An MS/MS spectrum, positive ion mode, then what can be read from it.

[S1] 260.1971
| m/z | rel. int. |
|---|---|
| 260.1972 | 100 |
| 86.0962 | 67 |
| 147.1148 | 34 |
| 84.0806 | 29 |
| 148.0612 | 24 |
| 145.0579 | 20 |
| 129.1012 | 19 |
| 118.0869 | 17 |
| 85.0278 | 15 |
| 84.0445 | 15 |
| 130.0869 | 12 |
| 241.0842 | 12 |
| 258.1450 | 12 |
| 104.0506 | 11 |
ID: Likely formula C12H25N3O3 ([M+H]+, ion C12H26N3O3+). Likely class: Carboxylic acids and derivatives. Estimated probability 0.79. tR 51 s.
Annotated peaks: 84.0445 C4H6NO+; 84.0806 C5H10N+; 85.0278 C4H5O2+; 86.0962 C5H12N+; 104.0506 C7H6N+; 118.0869 C5H12NO2+; 129.1012 C6H13N2O+; 130.0869 C6H12NO2+; 260.1972 precursor

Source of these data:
Source: Mus musculus
Mass spectrometer: maXis
Preparation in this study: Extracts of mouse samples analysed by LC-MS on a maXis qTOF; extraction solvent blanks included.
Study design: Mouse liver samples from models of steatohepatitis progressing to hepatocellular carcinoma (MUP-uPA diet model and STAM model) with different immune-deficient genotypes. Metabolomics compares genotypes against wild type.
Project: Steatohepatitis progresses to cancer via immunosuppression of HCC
Tags: HCC, NAFLD, NASH
MassIVE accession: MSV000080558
